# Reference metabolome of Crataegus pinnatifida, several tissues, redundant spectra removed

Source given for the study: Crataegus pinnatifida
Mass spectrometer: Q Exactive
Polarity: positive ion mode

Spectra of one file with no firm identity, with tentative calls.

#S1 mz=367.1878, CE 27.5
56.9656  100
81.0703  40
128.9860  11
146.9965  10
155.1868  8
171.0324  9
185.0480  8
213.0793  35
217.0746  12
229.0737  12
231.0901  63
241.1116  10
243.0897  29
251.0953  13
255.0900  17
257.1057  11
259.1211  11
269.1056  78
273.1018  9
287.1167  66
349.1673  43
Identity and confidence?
Reads as metal adduct ion.

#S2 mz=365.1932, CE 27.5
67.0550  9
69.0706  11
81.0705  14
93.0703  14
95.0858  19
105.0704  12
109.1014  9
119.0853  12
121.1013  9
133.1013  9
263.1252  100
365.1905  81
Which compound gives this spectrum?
Ranked ion formulas (unconfirmed): C18H30NaO6+, score 0.25. By mass alone: 133.1013 C10H13+, 121.1013 C9H13+, 119.0853 C9H11+, 109.1014 C8H13+, 105.0704 C8H9+, 95.0858 C7H11+, 93.0703 C7H9+, 81.0705 C6H9+.

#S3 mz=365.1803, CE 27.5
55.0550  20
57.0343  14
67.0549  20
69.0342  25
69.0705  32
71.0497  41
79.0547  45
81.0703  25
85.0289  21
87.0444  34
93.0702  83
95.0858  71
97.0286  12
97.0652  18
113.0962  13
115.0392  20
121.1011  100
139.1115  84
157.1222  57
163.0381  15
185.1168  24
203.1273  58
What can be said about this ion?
Likely formula C16H28O9 ([M+H]+, ion C16H29O9+).
Fragment ions: 203.1273: C10H19O4+; 185.1168: C10H17O3+; 163.0381: C9H7O3+; 157.1222: C9H17O2+; 139.1115: C9H15O+; 121.1011: C9H13+; 115.0392: C5H7O3+; 113.0962: C7H13O+; 97.0652: C6H9O+; 97.0286: C5H5O2+; 95.0858: C7H11+; 93.0702: C7H9+; 87.0444: C4H7O2+; 85.0289: C4H5O2+; 81.0703: C6H9+; 79.0547: C6H7+; 71.0497: C4H7O+; 69.0705: C5H9+; 69.0342: C4H5O+; 67.0549: C5H7+; 57.0343: C3H5O+; 55.0550: C4H7+

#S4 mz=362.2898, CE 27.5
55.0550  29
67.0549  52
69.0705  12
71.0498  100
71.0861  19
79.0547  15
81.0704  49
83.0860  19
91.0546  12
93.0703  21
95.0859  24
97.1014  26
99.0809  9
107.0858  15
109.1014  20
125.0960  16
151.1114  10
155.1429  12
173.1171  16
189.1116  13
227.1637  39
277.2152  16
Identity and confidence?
A weak lead: FA 19:1;O3, C19H36O5, [M+NH4]+.
Fragment ions: 189.1116: C9H17O4+; 173.1171: C9H17O3+; 155.1429: C10H19O+; 151.1114: C10H15O+; 125.0960: C8H13O+; 109.1014: C8H13+; 107.0858: C8H11+; 99.0809: C6H11O+; 97.1014: C7H13+; 95.0859: C7H11+; 93.0703: C7H9+; 91.0546: C7H7+; 83.0860: C6H11+; 81.0704: C6H9+; 79.0547: C6H7+; 71.0861: C5H11+; 71.0498: C4H7O+; 69.0705: C5H9+; 67.0549: C5H7+; 55.0550: C4H7+

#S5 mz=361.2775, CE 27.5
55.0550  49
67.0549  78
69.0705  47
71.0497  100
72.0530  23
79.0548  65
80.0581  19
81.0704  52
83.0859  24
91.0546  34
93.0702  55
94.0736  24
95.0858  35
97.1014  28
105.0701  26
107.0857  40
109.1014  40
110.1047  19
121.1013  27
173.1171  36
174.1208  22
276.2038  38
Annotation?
By mass alone: 173.1171 C9H17O3+, 121.1013 C9H13+, 109.1014 C8H13+, 107.0857 C8H11+, 105.0701 C8H9+, 97.1014 C7H13+, 95.0858 C7H11+, 93.0702 C7H9+, 91.0546 C7H7+, 83.0859 C6H11+, 81.0704 C6H9+, 79.0548 C6H7+, 71.0497 C4H7O+.

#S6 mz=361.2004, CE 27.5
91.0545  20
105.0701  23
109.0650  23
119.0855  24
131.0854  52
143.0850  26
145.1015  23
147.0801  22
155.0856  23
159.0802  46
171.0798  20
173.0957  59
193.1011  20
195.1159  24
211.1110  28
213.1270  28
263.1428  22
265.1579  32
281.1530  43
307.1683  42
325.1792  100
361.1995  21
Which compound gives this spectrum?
Likely formula C21H28O5 ([M+H]+, ion C21H29O5+). Class: Steroids and steroid derivatives.
Fragment ions: 361.1995: precursor; 325.1792: C21H25O3+ (loss of 2 H2O); 281.1530: C19H21O2+ (loss of C2H8O3); 265.1579: C19H21O+ (loss of C2H8O4); 263.1428: C19H19O+ (loss of C2H10O4); 213.1270: C15H17O+; 211.1110: C15H15O+; 193.1011: C15H13+; 173.0957: C12H13O+; 171.0798: C12H11O+; 159.0802: C11H11O+; 155.0856: C12H11+; 147.0801: C10H11O+; 145.1015: C11H13+; 143.0850: C11H11+; 131.0854: C10H11+; 119.0855: C9H11+; 109.0650: C7H9O+; 105.0701: C8H9+; 91.0545: C7H7+
Candidates for C21H28O5 [M+H]+, with the chance of each: CC12CCC(=O)C=C1C=CC1C2C(O)CC2(C)C1CCC2(O)C(=O)CO, p=16%; none of these, p=84%

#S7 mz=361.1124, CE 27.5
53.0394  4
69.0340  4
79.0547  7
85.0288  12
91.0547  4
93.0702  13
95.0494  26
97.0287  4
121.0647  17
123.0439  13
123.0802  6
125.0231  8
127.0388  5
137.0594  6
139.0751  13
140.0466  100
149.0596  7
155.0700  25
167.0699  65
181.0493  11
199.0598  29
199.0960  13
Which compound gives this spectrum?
Likely formula C15H20O10 ([M+H]+, ion C15H21O10+). Class: Tannins.
Fragment ions: 199.0960: C10H15O4+; 199.0598: C9H11O5+; 181.0493: C9H9O4+; 167.0699: C9H11O3+; 155.0700: C8H11O3+; 149.0596: C9H9O2+; 140.0466: C7H8O3+•; 139.0751: C8H11O2+; 137.0594: C8H9O2+; 127.0388: C6H7O3+; 125.0231: C6H5O3+; 123.0802: C8H11O+; 123.0439: C7H7O2+; 121.0647: C8H9O+; 95.0494: C6H7O+; 93.0702: C7H9+; 91.0547: C7H7+; 85.0288: C4H5O2+; 79.0547: C6H7+; 69.0340: C4H5O+; 53.0394: C4H5+
Candidates for C15H20O10 [M+H]+, with the chance of each: Benzoic acid + 1O, 2MeO, O-Hex, COc1cc(C(=O)OC2OC(CO)C(O)C(O)C2O)cc(OC)c1O, p=13%; none of these, p=87%

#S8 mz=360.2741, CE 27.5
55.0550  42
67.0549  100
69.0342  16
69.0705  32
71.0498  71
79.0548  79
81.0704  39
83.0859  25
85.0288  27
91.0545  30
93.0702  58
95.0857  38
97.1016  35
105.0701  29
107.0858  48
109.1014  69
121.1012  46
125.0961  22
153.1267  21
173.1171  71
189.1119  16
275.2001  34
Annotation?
Likely formula C19H34O5 ([M+NH4]+, ion C19H38NO5+).
Fragment ions: 275.2001: C18H27O2+ (loss of CH11NO3); 189.1119: C9H17O4+; 173.1171: C9H17O3+; 153.1267: C10H17O+; 125.0961: C8H13O+; 121.1012: C9H13+; 109.1014: C8H13+; 107.0858: C8H11+; 105.0701: C8H9+; 97.1016: C7H13+; 95.0857: C7H11+; 93.0702: C7H9+; 91.0545: C7H7+; 85.0288: C4H5O2+; 83.0859: C6H11+; 81.0704: C6H9+; 79.0548: C6H7+; 71.0498: C4H7O+; 69.0705: C5H9+; 69.0342: C4H5O+; 67.0549: C5H7+; 55.0550: C4H7+

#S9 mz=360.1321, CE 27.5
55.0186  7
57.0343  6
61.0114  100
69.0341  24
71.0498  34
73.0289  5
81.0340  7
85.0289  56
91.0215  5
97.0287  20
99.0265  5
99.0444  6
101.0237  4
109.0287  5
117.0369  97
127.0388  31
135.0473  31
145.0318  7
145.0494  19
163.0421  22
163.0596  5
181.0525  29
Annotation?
By mass alone: 127.0388 C6H7O3+, 99.0444 C5H7O2+, 97.0287 C5H5O2+, 85.0289 C4H5O2+, 81.0340 C5H5O+.

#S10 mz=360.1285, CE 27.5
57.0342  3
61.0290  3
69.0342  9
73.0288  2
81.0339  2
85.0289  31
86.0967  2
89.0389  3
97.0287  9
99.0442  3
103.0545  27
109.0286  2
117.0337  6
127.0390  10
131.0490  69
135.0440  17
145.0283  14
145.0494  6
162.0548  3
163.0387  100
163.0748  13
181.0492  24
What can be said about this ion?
[M+NH4]+ of C15H18O9; probably Glucocaffeic acid, O=C(O)C=Cc1ccc(OC2OC(CO)C(O)C(O)C2O)c(O)c1 or a near isomer. Class: Organooxygen compounds.
Fragment ions: 181.0492: C9H9O4+; 163.0748: C10H11O2+; 163.0387: C9H7O3+; 145.0494: C6H9O4+; 145.0283: C9H5O2+; 135.0440: C8H7O2+; 131.0490: C9H7O+; 127.0390: C6H7O3+; 117.0337: C8H5O+; 103.0545: C8H7+; 97.0287: C5H5O2+; 85.0289: C4H5O2+; 69.0342: C4H5O+
Candidates for C15H18O9 [M+NH4]+, with the chance of each: Glucocaffeic acid, O=C(O)C=Cc1ccc(OC2OC(CO)C(O)C(O)C2O)c(O)c1, p=21%; Caffeic acid 3-glucoside, O=C(O)C=Cc1ccc(O)c(OC2OC(CO)C(O)C(O)C2O)c1, p=21%; Caffeic acid hexoside, O=C(C=Cc1ccc(O)c(O)c1)OC1OC(CO)C(O)C(O)C1O, p=11%; none of these, p=47%

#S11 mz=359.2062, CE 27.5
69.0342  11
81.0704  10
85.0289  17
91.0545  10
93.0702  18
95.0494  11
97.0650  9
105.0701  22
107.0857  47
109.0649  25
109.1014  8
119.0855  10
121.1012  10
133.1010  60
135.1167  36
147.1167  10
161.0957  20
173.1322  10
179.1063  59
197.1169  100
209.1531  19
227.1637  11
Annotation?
Ion formula probably C18H31O7+.
Fragment ions: 227.1637: C13H23O3+; 209.1531: C13H21O2+; 197.1169: C11H17O3+; 179.1063: C11H15O2+; 173.1322: C13H17+; 161.0957: C11H13O+; 147.1167: C11H15+; 135.1167: C10H15+; 133.1010: C10H13+; 121.1012: C9H13+; 119.0855: C9H11+; 109.1014: C8H13+; 109.0649: C7H9O+; 107.0857: C8H11+; 105.0701: C8H9+; 97.0650: C6H9O+; 95.0494: C6H7O+; 93.0702: C7H9+; 91.0545: C7H7+; 85.0289: C4H5O2+; 81.0704: C6H9+; 69.0342: C4H5O+

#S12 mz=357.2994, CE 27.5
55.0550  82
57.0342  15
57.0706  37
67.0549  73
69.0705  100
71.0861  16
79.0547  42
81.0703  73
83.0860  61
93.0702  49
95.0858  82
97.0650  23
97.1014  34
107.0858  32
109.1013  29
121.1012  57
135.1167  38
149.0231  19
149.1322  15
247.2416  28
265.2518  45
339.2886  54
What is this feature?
A weak lead: MG 18:1, C21H40O4, [M+H]+.
Fragment ions: 339.2886: C21H39O3+ (loss of H2O); 265.2518: C18H33O+ (loss of C3H8O3); 247.2416: C18H31+; 149.1322: C11H17+; 135.1167: C10H15+; 121.1012: C9H13+; 109.1013: C8H13+; 107.0858: C8H11+; 97.1014: C7H13+; 97.0650: C6H9O+; 95.0858: C7H11+; 93.0702: C7H9+; 83.0860: C6H11+; 81.0703: C6H9+; 79.0547: C6H7+; 71.0861: C5H11+; 69.0705: C5H9+; 67.0549: C5H7+; 57.0706: C4H9+; 57.0342: C3H5O+; 55.0550: C4H7+

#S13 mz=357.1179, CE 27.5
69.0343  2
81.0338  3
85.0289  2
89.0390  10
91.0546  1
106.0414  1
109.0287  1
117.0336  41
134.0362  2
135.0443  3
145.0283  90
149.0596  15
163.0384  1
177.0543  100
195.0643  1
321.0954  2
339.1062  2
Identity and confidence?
[M+H]+ of C16H20O9; probably Feruloyl Hexoside, COc1cc(C=CC(=O)OC2OC(CO)C(O)C(O)C2O)ccc1O or a near isomer. Class: Cinnamic acids and derivatives.
Fragment ions: 177.0543: C10H9O3+; 149.0596: C9H9O2+; 145.0283: C9H5O2+; 117.0336: C8H5O+; 89.0390: C7H5+
Candidates for C16H20O9 [M+H]+, with the chance of each: Feruloyl Hexoside, COc1cc(C=CC(=O)OC2OC(CO)C(O)C(O)C2O)ccc1O, p=12%; COc1cc(C=CC(=O)O)ccc1OC1OC(CO)C(O)C(O)C1O, p=4%; none of these, p=84%

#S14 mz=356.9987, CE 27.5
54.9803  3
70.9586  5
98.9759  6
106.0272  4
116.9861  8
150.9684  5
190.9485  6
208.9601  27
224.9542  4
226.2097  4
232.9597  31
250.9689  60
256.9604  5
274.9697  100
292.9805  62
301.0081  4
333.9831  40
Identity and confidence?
Reads as inorganic or metal-containing ion.

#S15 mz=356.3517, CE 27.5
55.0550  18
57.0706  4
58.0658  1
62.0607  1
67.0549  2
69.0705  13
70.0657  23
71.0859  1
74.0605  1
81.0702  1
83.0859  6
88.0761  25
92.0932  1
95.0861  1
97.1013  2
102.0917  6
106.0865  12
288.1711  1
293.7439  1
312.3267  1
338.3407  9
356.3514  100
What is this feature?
[M+H]+ of C22H45NO2; probably n-oleyldiethanolamine, CCCCCCCCC=CCCCCCCCCN(CCO)CCO or a near isomer.
Fragment ions: 356.3514: precursor; 106.0865: C4H12NO2+; 102.0917: C5H12NO+; 97.1013: C7H13+; 88.0761: C4H10NO+; 83.0859: C6H11+; 70.0657: C4H8N+; 69.0705: C5H9+; 67.0549: C5H7+; 57.0706: C4H9+; 55.0550: C4H7+
Candidates for C22H45NO2 [M+H]+, with the chance of each: n-oleyldiethanolamine, CCCCCCCCC=CCCCCCCCCN(CCO)CCO, p=72%; none of these, p=28%

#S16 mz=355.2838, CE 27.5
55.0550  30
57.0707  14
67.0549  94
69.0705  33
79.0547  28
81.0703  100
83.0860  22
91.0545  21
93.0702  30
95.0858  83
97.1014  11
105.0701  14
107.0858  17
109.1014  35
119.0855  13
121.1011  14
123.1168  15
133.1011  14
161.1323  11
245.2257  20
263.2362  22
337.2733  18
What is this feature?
Likely formula C21H38O4 ([M+H]+, ion C21H39O4+).
Fragment ions: 337.2733: C21H37O3+ (loss of H2O); 263.2362: C18H31O+ (loss of C3H8O3); 245.2257: C18H29+; 161.1323: C12H17+; 133.1011: C10H13+; 123.1168: C9H15+; 121.1011: C9H13+; 119.0855: C9H11+; 109.1014: C8H13+; 107.0858: C8H11+; 105.0701: C8H9+; 97.1014: C7H13+; 95.0858: C7H11+; 93.0702: C7H9+; 91.0545: C7H7+; 83.0860: C6H11+; 81.0703: C6H9+; 79.0547: C6H7+; 69.0705: C5H9+; 67.0549: C5H7+; 57.0707: C4H9+; 55.0550: C4H7+

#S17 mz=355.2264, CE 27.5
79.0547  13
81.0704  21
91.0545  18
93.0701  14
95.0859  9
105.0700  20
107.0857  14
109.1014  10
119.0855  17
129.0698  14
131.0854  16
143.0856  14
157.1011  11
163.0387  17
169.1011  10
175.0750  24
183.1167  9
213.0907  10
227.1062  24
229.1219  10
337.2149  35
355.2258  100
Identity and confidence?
The ion is C23H31O3+.
Fragment ions: 355.2258: precursor; 229.1219: C15H17O2+; 227.1062: C15H15O2+; 213.0907: C14H13O2+; 183.1167: C14H15+; 175.0750: C11H11O2+; 169.1011: C13H13+; 163.0387: C9H7O3+; 157.1011: C12H13+; 143.0856: C11H11+; 131.0854: C10H11+; 129.0698: C10H9+; 119.0855: C9H11+; 109.1014: C8H13+; 107.0857: C8H11+; 105.0700: C8H9+; 95.0859: C7H11+; 93.0701: C7H9+; 91.0545: C7H7+; 81.0704: C6H9+; 79.0547: C6H7+

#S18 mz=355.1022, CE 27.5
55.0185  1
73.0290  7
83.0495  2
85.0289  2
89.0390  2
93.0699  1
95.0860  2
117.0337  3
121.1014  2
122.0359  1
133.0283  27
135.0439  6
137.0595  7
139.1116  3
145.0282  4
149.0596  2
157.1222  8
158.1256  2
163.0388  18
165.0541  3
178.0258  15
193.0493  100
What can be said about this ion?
Tentatively Chlorogenic Acid, O=C(C=Cc1ccc(O)c(O)c1)OC1CC(O)(C(=O)O)CC(O)C1O or a related isomer (C16H18O9, [M+H]+).
Fragment ions: 193.0493: C10H9O4+; 178.0258: C9H6O4+•; 163.0388: C9H7O3+; 137.0595: C8H9O2+; 135.0439: C8H7O2+; 133.0283: C8H5O2+; 73.0290: C3H5O2+
Candidates for C16H18O9 [M+H]+, with the chance of each: Chlorogenic Acid, O=C(C=Cc1ccc(O)c(O)c1)OC1CC(O)(C(=O)O)CC(O)C1O, p=36%; Scopolin, COc1cc2ccc(=O)oc2cc1OC1OC(CO)C(O)C(O)C1O, p=12%; Magnolioside, COc1cc2oc(=O)ccc2cc1OC1OC(CO)C(O)C(O)C1O, p=5%; none of these, p=47%

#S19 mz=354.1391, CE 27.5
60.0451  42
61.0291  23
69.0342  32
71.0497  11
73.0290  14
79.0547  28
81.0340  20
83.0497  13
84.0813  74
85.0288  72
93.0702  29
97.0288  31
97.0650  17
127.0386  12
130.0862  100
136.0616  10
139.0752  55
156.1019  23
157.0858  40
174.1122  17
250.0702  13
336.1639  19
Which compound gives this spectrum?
Ion formula probably C13H24NO10+.
Fragment ions: 250.0702: C12H12NO5+; 174.1122: C8H16NO3+; 157.0858: C8H13O3+; 156.1019: C8H14NO2+; 139.0752: C8H11O2+; 130.0862: C6H12NO2+; 127.0386: C6H7O3+; 97.0650: C6H9O+; 97.0288: C5H5O2+; 93.0702: C7H9+; 85.0288: C4H5O2+; 84.0813: C5H10N+; 83.0497: C5H7O+; 81.0340: C5H5O+; 79.0547: C6H7+; 73.0290: C3H5O2+; 71.0497: C4H7O+; 69.0342: C4H5O+; 61.0291: C2H5O2+; 60.0451: C2H6NO+

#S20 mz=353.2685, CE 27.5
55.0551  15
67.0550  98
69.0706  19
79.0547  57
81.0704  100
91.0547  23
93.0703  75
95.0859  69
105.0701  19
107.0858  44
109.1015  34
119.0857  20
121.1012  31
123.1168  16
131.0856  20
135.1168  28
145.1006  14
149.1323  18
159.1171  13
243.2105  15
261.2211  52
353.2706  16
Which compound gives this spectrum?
A weak lead: MG 18:3, C21H36O4, [M+H]+.
Fragment ions: 353.2706: precursor; 261.2211: C18H29O+ (loss of C3H8O3); 243.2105: C18H27+; 159.1171: C12H15+; 149.1323: C11H17+; 145.1006: C11H13+; 135.1168: C10H15+; 131.0856: C10H11+; 123.1168: C9H15+; 121.1012: C9H13+; 119.0857: C9H11+; 109.1015: C8H13+; 107.0858: C8H11+; 105.0701: C8H9+; 95.0859: C7H11+; 93.0703: C7H9+; 91.0547: C7H7+; 81.0704: C6H9+; 79.0547: C6H7+; 69.0706: C5H9+; 67.0550: C5H7+; 55.0551: C4H7+

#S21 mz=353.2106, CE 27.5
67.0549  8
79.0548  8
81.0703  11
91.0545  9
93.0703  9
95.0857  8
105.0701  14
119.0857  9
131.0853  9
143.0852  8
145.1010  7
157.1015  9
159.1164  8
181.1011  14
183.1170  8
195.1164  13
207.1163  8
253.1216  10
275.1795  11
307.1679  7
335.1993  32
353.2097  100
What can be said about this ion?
The ion is C23H29O3+.
Fragment ions: 353.2097: precursor; 275.1795: C21H23+ (loss of C2H6O3); 253.1216: C17H17O2+; 207.1163: C16H15+; 195.1164: C15H15+; 183.1170: C14H15+; 181.1011: C14H13+; 159.1164: C12H15+; 157.1015: C12H13+; 145.1010: C11H13+; 143.0852: C11H11+; 131.0853: C10H11+; 119.0857: C9H11+; 105.0701: C8H9+; 95.0857: C7H11+; 93.0703: C7H9+; 91.0545: C7H7+; 81.0703: C6H9+; 79.0548: C6H7+; 67.0549: C5H7+

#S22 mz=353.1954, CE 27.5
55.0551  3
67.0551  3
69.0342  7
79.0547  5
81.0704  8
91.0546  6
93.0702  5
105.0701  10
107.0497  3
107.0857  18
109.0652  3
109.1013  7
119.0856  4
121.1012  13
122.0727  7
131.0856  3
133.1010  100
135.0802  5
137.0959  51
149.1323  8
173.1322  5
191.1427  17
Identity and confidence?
Ranked ion formulas (unconfirmed): C19H29O6+, score 0.85. The first would be C19H28O6 as [M+H]+. Under C19H29O6+: main product ions: 191.1427 C13H19O+, 173.1322 C13H17+, 149.1323 C11H17+, 137.0959 C9H13O+, 135.0802 C9H11O+, 133.1010 C10H13+, 121.1012 C9H13+, 119.0856 C9H11+, 109.1013 C8H13+, 107.0857 C8H11+, 105.0701 C8H9+, 93.0702 C7H9+, 91.0546 C7H7+, 81.0704 C6H9+, 79.0547 C6H7+, 69.0342 C4H5O+. Neutral losses: C6H10O5 to 191.1427.
